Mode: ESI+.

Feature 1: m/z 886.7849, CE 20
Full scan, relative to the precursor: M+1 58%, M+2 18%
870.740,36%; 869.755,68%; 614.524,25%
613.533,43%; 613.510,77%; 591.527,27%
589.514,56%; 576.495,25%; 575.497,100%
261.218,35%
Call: Ion formula C56H104NO6+; adduct and structure open. This scan alone may not settle the call. RT 8.5 min.

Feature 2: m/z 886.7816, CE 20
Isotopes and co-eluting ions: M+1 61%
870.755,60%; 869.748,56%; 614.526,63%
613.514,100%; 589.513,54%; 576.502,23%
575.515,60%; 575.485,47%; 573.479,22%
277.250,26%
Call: Ion formula C56H104NO6+; adduct and structure open. This scan alone may not settle the call. RT 8.5 min.

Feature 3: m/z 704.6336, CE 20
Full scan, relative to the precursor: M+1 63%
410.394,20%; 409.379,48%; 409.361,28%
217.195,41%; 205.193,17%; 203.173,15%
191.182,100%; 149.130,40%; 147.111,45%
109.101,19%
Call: Ion formula C48H82NO2+; adduct and structure open. This scan alone may not settle the call. Some main peaks are unassigned, so the spectrum may be mixed. RT 8.5 min.

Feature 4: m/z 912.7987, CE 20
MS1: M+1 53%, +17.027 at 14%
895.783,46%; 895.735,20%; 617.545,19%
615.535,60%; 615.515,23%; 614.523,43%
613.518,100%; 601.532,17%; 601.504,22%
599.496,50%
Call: Ion formula C58H106NO6+; adduct and structure open. This scan alone may not settle the call. RT 8.5 min.

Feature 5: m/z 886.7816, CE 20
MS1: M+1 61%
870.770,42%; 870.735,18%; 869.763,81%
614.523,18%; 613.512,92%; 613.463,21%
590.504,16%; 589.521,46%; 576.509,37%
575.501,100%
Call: Best ion formula, uncertain: C56H104NO6+. RT 8.5 min.
Fragment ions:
- 575.501: C37H67O4+
- 576.509: C37H68O4+•
- 589.521: C38H69O4+
- 869.763: C56H101O6+ (loss of NH3)
- 870.770: C56H102O6+•

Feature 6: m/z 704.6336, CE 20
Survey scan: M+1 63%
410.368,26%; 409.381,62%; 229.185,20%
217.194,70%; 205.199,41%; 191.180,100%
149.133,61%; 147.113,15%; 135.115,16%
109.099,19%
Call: C48H82NO2+; most likely C48H78O2 as [M+NH4]+. No structure assigned. This scan alone may not settle the call. (p = 0.87). RT 8.5 min.
Fragment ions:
- 149.133: C11H17+
- 191.180: C14H23+
- 217.194: C16H25+
- 409.381: C30H49+
Possible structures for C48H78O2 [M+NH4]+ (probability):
- CCC=CCC=CCC=CCCCCCCCC(=O)OC1CCC2(C)C(CCC3(C)C2CC=C2C4C(C)C(C)CCC4(C)CCC23C)C1(C)C: 9%
- C=C(C)C1CCC2(C)CCC3(C)C(CCC4C5(C)CCC(OC(=O)CCCCCCCC=CCC=CCC=CCC)C(C)(C)C5CCC43C)C12: 5%
- CCC=CCC=CCC=CCCCCCCCC(=O)OC1CCC2(C)C3=C(CCC2C1(C)C)C1(C)CCC(C(C)CCC=C(C)C)C1(C)CC3: 4%
- none of these: 82%

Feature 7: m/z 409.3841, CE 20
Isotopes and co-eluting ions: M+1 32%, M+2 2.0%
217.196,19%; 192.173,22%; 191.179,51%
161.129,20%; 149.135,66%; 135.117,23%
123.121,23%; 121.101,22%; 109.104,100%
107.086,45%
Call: Ion formula C30H49+; adduct and structure open. This scan alone may not settle the call. Some main peaks are unassigned, so the spectrum may be mixed. RT 8.5 min.

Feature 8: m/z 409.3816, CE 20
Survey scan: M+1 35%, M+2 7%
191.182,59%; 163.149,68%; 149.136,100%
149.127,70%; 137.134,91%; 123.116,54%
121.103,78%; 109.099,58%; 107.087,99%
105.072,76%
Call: Best ion formula, uncertain: C30H49+. This scan alone may not settle the call. Some main peaks are unassigned, so the spectrum may be mixed. RT 8.5 min.

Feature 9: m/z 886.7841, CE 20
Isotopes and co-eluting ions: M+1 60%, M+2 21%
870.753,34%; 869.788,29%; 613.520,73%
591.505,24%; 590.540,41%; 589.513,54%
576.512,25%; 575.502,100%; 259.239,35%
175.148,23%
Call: Ion formula C56H104NO6+; adduct and structure open. RT 8.5 min.

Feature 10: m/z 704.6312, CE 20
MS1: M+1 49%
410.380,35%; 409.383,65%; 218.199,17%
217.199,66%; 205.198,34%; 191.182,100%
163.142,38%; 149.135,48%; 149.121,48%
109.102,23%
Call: Ion formula C48H82NO2+; adduct and structure open. This scan alone may not settle the call. Some main peaks are unassigned, so the spectrum may be mixed. RT 8.6 min.

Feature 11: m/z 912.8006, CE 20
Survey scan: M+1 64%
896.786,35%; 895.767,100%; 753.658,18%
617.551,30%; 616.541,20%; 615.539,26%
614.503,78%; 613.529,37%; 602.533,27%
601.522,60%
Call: Ion formula C58H106NO6+; adduct and structure open. RT 8.6 min.

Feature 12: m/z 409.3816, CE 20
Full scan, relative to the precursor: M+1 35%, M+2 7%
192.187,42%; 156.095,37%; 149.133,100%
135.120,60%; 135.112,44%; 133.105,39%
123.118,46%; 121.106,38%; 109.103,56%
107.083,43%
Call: Best ion formula, uncertain: C30H49+. Some main peaks are unassigned, so the spectrum may be mixed. RT 8.6 min.

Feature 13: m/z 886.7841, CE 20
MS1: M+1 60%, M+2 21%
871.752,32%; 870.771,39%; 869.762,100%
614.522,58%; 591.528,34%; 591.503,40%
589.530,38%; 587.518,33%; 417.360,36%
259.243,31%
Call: Ion formula C56H104NO6+; adduct and structure open. This scan alone may not settle the call. RT 8.6 min.

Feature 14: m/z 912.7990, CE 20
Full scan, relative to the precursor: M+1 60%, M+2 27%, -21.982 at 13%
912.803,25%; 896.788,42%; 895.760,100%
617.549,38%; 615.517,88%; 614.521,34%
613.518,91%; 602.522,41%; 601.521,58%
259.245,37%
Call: Ion formula C58H106NO6+; adduct and structure open. RT 8.6 min.

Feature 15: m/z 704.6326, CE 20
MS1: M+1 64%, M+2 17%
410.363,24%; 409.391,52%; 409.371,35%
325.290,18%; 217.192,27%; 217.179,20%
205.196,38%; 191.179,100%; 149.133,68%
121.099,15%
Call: Best ion formula, uncertain: C48H82NO2+. (p = 0.83). RT 8.6 min.
Fragment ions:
- 149.133: C11H17+
- 191.179: C14H23+
- 205.196: C15H25+
- 325.290: C24H37+
- 409.371: C29H47N+•

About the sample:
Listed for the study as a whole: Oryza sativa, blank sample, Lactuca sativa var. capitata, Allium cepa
Acquired on: Waters Xevo G2 Q-Tof
This injection: cultivar: Futohetima; tissue: leaf, stem; growth med: soil (promix and vermiculite); organism: Luffa aegyptiaca
Title: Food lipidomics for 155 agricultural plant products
